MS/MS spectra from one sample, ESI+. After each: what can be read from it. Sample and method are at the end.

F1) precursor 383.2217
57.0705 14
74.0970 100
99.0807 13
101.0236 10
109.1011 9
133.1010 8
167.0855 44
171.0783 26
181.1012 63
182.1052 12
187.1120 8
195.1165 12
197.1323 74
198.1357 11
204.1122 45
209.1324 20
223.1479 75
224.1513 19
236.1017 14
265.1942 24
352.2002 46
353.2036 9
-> Best ion formula, uncertain: C24H31O4+. (p = 0.86). RT = 9.0 min.
Peaks:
57.0705 = C4H9+
99.0807 = C6H11O+
101.0236 = C4H5O3+
109.1011 = C8H13+
167.0855 = C13H11+
181.1012 = C14H13+
187.1120 = C13H15O+
195.1165 = C15H15+
197.1323 = C15H17+
209.1324 = C16H17+
223.1479 = C17H19+

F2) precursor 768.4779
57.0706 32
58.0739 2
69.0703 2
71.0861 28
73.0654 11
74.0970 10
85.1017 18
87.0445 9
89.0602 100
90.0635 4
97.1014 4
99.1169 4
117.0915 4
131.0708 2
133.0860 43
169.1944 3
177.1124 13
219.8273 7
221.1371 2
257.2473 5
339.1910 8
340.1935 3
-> Best ion formula, uncertain: C34H74NO15S+. (p = 0.58). RT = 9.2 min.
Peaks:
57.0706 = C4H9+
71.0861 = C5H11+
73.0654 = C4H9O+
85.1017 = C6H13+
87.0445 = C4H7O2+
89.0602 = C4H9O2+
97.1014 = C7H13+
177.1124 = C8H17O4+
257.2473 = C16H33O2+
Possible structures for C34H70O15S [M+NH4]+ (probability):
CCCCCCCCCCCCOCCOCCOCCOCCOCCOCCOCCOCCOCCOCCOCCOS(=O)(=O)O (49%)
something else (51%)

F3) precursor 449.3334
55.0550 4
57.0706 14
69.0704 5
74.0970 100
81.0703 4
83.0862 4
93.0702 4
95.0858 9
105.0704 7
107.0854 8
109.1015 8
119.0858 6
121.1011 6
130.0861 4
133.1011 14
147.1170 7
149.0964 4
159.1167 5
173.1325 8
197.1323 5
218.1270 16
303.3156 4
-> Fragments with one fitting formula: 173.1325 C13H17+, 147.1170 C11H15+, 119.0858 C9H11+, 109.1015 C8H13+, 107.0854 C8H11+, 105.0704 C8H9+, 95.0858 C7H11+, 74.0970 C4H12N+. Formula candidates: C21H45N4O6+, score 0.34. RT = 9.0 min

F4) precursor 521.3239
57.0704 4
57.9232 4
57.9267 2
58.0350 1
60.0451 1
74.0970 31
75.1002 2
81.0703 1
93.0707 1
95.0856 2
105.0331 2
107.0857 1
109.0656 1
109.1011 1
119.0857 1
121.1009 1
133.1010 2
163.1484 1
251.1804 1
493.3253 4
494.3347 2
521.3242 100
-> Best ion formula, uncertain: C31H46NaO5+. Another ion of the same compound would help confirm this. RT = 9.1 min

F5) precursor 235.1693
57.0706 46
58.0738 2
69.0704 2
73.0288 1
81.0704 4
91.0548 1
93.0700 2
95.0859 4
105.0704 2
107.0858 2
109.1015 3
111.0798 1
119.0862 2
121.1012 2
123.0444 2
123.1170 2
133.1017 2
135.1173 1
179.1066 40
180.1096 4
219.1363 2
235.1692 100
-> [M+H]+ of C15H22O2, probably 3,5-Ditert-butyl-4-hydroxybenzaldehyde, CC(C)(C)c1cc(C=O)cc(C(C)(C)C)c1O. (p = 0.84). RT = 9.1 min.
Peaks:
57.0706 = C4H9+ (*C(C)(C)C)
69.0704 = C5H9+
81.0704 = C6H9+
95.0859 = C7H11+
107.0858 = C8H11+
109.1015 = C8H13+
123.0444 = C7H7O2+
179.1066 = C11H15O2+ (*c1cc(C=O)cc(C(C)(C)C)c1O)
235.1692 = precursor
Possible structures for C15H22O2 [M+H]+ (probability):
3,5-Ditert-butyl-4-hydroxybenzaldehyde, CC(C)(C)c1cc(C=O)cc(C(C)(C)C)c1O (84%)
3,5-Di-tert-butylsalicylaldehyde, CC(C)(C)c1cc(C=O)c(O)c(C(C)(C)C)c1 (6%)
something else (10%)

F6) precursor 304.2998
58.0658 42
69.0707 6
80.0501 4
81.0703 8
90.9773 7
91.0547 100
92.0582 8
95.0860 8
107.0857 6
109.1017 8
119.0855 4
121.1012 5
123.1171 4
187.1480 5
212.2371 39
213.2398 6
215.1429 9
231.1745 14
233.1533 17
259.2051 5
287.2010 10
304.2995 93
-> Likely Benzododecinium, CCCCCCCCCCCC[N+](C)(C)Cc1ccccc1 or a close isomer (C21H38N, [M]+). Class: Benzene and substituted derivatives. A better scan would help confirm this. (p = 0.82). RT = 9.0 min.
Peaks:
58.0658 = C3H8N+
69.0707 = C5H9+
81.0703 = C6H9+
91.0547 = C7H7+
95.0860 = C7H11+
107.0857 = C8H11+
109.1017 = C8H13+
119.0855 = C9H11+
123.1171 = C9H15+
212.2371 = C14H30N+ (C7H8 lost)
304.2995 = precursor
Possible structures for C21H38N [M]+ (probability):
Benzododecinium, CCCCCCCCCCCC[N+](C)(C)Cc1ccccc1 (82%)
something else (18%)

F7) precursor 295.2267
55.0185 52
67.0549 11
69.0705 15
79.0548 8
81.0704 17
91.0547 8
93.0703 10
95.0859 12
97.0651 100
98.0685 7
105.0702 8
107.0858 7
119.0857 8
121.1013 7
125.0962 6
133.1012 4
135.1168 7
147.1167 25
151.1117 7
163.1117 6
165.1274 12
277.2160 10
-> Likely formula C18H30O3 ([M+H]+, ion C18H31O3+). (p = 0.74). RT = 9.2 min.
Peaks:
55.0185 = C3H3O+
67.0549 = C5H7+
69.0705 = C5H9+
79.0548 = C6H7+
81.0704 = C6H9+
91.0547 = C7H7+
93.0703 = C7H9+
95.0859 = C7H11+
97.0651 = C6H9O+
105.0702 = C8H9+
107.0858 = C8H11+
119.0857 = C9H11+
125.0962 = C8H13O+
135.1168 = C10H15+
147.1167 = C11H15+
151.1117 = C10H15O+
163.1117 = C11H15O+
165.1274 = C11H17O+
277.2160 = C18H29O2+ (H2O lost)

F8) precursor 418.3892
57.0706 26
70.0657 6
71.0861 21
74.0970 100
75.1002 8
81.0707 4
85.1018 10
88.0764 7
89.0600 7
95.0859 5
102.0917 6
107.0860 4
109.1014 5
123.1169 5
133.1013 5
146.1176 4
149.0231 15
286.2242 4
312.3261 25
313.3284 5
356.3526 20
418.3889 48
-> Best ion formula, uncertain: C24H52NO4+. (p = 0.52). RT = 9.2 min.
Peaks:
57.0706 = C4H9+
70.0657 = C4H8N+
71.0861 = C5H11+
74.0970 = C4H12N+
81.0707 = C6H9+
85.1018 = C6H13+
88.0764 = C4H10NO+
95.0859 = C7H11+
102.0917 = C5H12NO+
109.1014 = C8H13+
123.1169 = C9H15+
146.1176 = C7H16NO2+
312.3261 = C20H42NO+
356.3526 = C22H46NO2+ (C2H6O2 lost)
418.3889 = precursor

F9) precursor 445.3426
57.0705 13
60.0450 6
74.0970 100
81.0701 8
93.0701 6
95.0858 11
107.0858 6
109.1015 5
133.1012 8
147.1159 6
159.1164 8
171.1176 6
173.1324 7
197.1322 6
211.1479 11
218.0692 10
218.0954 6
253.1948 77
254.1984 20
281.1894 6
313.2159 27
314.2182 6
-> Best ion formula, uncertain: C27H45N2O3+. Another ion of the same compound would help confirm this. (p = 0.74). RT = 9.0 min.
Peaks:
57.0705 = C4H9+
60.0450 = C2H6NO+
74.0970 = C4H12N+
81.0701 = C6H9+
93.0701 = C7H9+
95.0858 = C7H11+
107.0858 = C8H11+
109.1015 = C8H13+
159.1164 = C12H15+
171.1176 = C13H15+
173.1324 = C13H17+
197.1322 = C15H17+
211.1479 = C16H19+
253.1948 = C19H25+
313.2159 = C21H29O2+

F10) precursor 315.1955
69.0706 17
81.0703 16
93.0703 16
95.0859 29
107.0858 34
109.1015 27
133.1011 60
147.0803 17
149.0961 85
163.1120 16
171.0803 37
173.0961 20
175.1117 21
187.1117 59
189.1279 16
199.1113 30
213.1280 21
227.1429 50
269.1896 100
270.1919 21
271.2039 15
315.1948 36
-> Likely formula C20H26O3 ([M+H]+, ion C20H27O3+). Class: Prenol lipids. (p = 0.78). RT = 9.0 min.
Peaks:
69.0706 = C5H9+
81.0703 = C6H9+
93.0703 = C7H9+
95.0859 = C7H11+
107.0858 = C8H11+
109.1015 = C8H13+
147.0803 = C10H11O+
149.0961 = C10H13O+
163.1120 = C11H15O+
171.0803 = C12H11O+
173.0961 = C12H13O+
175.1117 = C12H15O+
187.1117 = C13H15O+
189.1279 = C13H17O+
199.1113 = C14H15O+
213.1280 = C15H17O+
227.1429 = C16H19O+ (C4H8O2 lost)
315.1948 = precursor

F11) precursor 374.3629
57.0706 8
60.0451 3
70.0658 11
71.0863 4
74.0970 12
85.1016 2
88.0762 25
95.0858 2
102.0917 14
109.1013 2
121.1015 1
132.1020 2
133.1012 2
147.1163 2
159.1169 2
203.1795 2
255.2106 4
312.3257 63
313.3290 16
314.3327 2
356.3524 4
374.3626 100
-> Composition C22H48NO3+; not identified further. RT = 9.1 min

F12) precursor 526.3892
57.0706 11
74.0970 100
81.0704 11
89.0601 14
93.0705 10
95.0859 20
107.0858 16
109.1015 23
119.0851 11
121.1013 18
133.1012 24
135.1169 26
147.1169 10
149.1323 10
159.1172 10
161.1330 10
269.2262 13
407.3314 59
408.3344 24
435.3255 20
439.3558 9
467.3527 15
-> Best ion formula, uncertain: C33H52NO4+. (p = 0.60). RT = 9.1 min.
Peaks:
57.0706 = C4H9+
74.0970 = C4H12N+
81.0704 = C6H9+
93.0705 = C7H9+
95.0859 = C7H11+
107.0858 = C8H11+
109.1015 = C8H13+
119.0851 = C9H11+
135.1169 = C10H15+
147.1169 = C11H15+
149.1323 = C11H17+
159.1172 = C12H15+
161.1330 = C12H17+
269.2262 = C20H29+
407.3314 = C29H43O+
435.3255 = C30H43O2+ (C3H9NO2 lost)
467.3527 = C31H47O3+ (C2H5NO lost)
Possible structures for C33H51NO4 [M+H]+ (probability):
CC(C)NC(=O)C1(C)CCC2(C)CCC3(C)C(=CC(=O)C4C5(C)CCC(=O)OC(C)(C)C5CCC43C)C2C1 (4%)
CC(=O)NC1(C)C(OC(C)=O)CCC2(C)C1CCC1(C)C2C(=O)C=C2C3C(C)C(C)CCC3(C)CCC21C (4%)
COC(=O)C1(C)C(NC(C)=O)CCC2(C)C1CCC1(C)C2C(=O)C=C2C3C(C)C(C)CCC3(C)CCC21C (3%)
something else (89%)

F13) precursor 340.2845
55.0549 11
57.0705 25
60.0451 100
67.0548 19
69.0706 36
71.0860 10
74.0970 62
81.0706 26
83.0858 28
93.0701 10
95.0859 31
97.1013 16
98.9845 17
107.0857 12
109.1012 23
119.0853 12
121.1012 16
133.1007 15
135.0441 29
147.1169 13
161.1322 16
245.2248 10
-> Likely formula C20H37NO3 ([M+H]+, ion C20H38NO3+). (p = 0.72). RT = 9.1 min.
Peaks:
55.0549 = C4H7+
57.0705 = C4H9+
60.0451 = C2H6NO+
67.0548 = C5H7+
69.0706 = C5H9+
71.0860 = C5H11+
74.0970 = C4H12N+
81.0706 = C6H9+
83.0858 = C6H11+
93.0701 = C7H9+
95.0859 = C7H11+
97.1013 = C7H13+
107.0857 = C8H11+
109.1012 = C8H13+
119.0853 = C9H11+
135.0441 = C8H7O2+
147.1169 = C11H15+
161.1322 = C12H17+

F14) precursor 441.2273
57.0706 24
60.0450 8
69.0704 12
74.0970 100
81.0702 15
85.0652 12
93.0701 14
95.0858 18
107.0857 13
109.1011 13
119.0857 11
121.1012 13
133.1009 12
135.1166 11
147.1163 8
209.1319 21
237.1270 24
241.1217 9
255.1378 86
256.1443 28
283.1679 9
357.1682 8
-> Fragments with one fitting formula: 119.0857 C9H11+, 109.1011 C8H13+, 107.0857 C8H11+, 95.0858 C7H11+, 93.0701 C7H9+, 85.0652 C5H9O+, 81.0702 C6H9+, 74.0970 C4H12N+, 69.0704 C5H9+, 60.0450 C2H6NO+. RT = 9.1 min

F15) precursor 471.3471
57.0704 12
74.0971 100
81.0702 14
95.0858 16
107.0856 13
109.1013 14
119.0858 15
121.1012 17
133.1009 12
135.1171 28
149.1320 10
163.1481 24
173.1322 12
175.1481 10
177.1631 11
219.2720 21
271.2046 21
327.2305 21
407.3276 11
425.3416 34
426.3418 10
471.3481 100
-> Composition C30H47O4+; not identified further. Class: Prenol lipids. (p = 1.00). RT = 9.1 min.
Peaks:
57.0704 = C4H9+
81.0702 = C6H9+
95.0858 = C7H11+
107.0856 = C8H11+
109.1013 = C8H13+
119.0858 = C9H11+
135.1171 = C10H15+
149.1320 = C11H17+
163.1481 = C12H19+
173.1322 = C13H17+
175.1481 = C13H19+
425.3416 = C29H45O2+ (CH2O2 lost)
471.3481 = precursor
Possible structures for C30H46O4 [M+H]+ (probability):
enoxolone, CC1(C(=O)O)CCC2(C)CCC3(C)C(=CC(=O)C4C5(C)CCC(O)C(C)(C)C5CCC43C)C2C1 (7%)
CC1(OC=O)CCC2(C)CCC3(C)C(=CC(=O)C4C5(C)CCC(O)C(C)(C)C5CCC43C)C2C1 (5%)
something else (88%)

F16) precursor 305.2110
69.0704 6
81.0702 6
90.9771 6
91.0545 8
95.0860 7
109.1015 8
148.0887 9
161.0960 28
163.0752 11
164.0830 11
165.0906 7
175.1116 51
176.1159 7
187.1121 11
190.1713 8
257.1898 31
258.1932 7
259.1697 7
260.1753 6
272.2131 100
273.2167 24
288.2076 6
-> Likely formula C19H28O3 ([M+H]+, ion C19H29O3+). (p = 0.85). RT = 9.1 min.
Peaks:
69.0704 = C5H9+
81.0702 = C6H9+
91.0545 = C7H7+
95.0860 = C7H11+
109.1015 = C8H13+
161.0960 = C11H13O+
163.0752 = C10H11O2+
164.0830 = C10H12O2+•
165.0906 = C10H13O2+
175.1116 = C12H15O+
187.1121 = C13H15O+
257.1898 = C18H25O+ (CH4O2 lost)
259.1697 = C17H23O2+ (C2H6O lost)

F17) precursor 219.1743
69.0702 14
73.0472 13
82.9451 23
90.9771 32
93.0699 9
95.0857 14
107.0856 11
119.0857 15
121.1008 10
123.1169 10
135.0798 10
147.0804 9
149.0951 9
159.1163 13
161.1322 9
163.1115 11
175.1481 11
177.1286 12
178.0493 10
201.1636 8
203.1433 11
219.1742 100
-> Composition C15H23O+; not identified further. (p = 1.00). RT = 9.1 min.
Peaks:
69.0702 = C5H9+
93.0699 = C7H9+
95.0857 = C7H11+
107.0856 = C8H11+
119.0857 = C9H11+
123.1169 = C9H15+ (C6H8O lost)
135.0798 = C9H11O+ (C6H12 lost)
147.0804 = C10H11O+ (C5H12 lost)
159.1163 = C12H15+ (C3H8O lost)
161.1322 = C12H17+ (C3H6O lost)
163.1115 = C11H15O+ (C4H8 lost)
175.1481 = C13H19+ (C2H4O lost)
177.1286 = C12H17O+ (C3H6 lost)
201.1636 = C15H21+ (H2O lost)
203.1433 = C14H19O+ (CH4 lost)
219.1742 = precursor
Possible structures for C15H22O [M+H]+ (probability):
Nootkatone, C=C(C)C1CCC2=CC(=O)CC(C)C2(C)C1 (10%)
alpha-Cyperone, C=C(C)C1CCC2(C)CCC(=O)C(C)=C2C1 (4%)
Solavetivone, C=C(C)C1CCC2(C1)C(C)=CC(=O)CC2C (4%)
something else (82%)

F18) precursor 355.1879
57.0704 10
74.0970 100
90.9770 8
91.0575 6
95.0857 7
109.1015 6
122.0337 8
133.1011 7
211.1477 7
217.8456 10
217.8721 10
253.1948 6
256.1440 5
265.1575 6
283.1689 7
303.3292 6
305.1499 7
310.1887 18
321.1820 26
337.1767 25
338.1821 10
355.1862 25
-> Best ion formula, uncertain: C20H28NaO4+. Some main peaks are unassigned, so the spectrum may be mixed. RT = 9.1 min

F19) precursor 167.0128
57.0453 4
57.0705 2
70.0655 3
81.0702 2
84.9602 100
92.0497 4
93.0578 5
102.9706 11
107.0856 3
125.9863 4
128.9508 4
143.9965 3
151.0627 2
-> Probably not a sample metabolite as such: calcium adduct ion, CaC5H7N2O2+. A better scan would help confirm this. (p = 0.74). RT = 9.0 min

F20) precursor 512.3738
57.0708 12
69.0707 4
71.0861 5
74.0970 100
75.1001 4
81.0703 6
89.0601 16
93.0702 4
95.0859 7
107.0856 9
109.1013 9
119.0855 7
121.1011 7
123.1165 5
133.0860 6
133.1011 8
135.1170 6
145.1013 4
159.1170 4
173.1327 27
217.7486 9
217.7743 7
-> Best ion formula, uncertain: C32H50NO4+. (p = 0.77). RT = 9.2 min.
Peaks:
57.0708 = C4H9+
69.0707 = C5H9+
71.0861 = C5H11+
81.0703 = C6H9+
93.0702 = C7H9+
95.0859 = C7H11+
107.0856 = C8H11+
109.1013 = C8H13+
119.0855 = C9H11+
123.1165 = C9H15+
135.1170 = C10H15+
145.1013 = C11H13+
159.1170 = C12H15+
173.1327 = C13H17+

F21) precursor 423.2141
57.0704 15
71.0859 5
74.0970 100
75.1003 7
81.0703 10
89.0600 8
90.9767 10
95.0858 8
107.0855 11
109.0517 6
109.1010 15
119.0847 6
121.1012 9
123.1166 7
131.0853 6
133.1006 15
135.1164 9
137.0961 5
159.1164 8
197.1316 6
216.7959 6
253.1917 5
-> Composition C24H32NaO5+; not identified further. Another ion of the same compound would help confirm this. Some main peaks are unassigned, so the spectrum may be mixed. RT = 9.0 min

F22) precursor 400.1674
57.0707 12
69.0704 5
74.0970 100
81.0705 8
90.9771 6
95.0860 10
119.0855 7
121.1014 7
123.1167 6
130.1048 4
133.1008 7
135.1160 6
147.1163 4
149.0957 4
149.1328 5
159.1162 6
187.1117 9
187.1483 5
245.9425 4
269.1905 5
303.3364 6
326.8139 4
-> Fragments with one fitting formula: 123.1167 C9H15+, 119.0855 C9H11+, 95.0860 C7H11+, 81.0705 C6H9+, 74.0970 C4H12N+, 69.0704 C5H9+. Formula candidates: C23H27ClNO3+, score 0.23. RT = 9.1 min

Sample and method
Source given for the study: environmental samples
Mass spectrometer: Q Exactive HF
Study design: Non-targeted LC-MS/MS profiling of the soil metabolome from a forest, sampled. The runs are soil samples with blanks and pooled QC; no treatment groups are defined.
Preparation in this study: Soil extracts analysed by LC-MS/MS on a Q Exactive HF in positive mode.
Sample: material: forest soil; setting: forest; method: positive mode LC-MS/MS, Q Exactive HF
Project: Tuebingen Forest Soil Meta-Metabolome
Tags: Soil, Meta-Metabolome
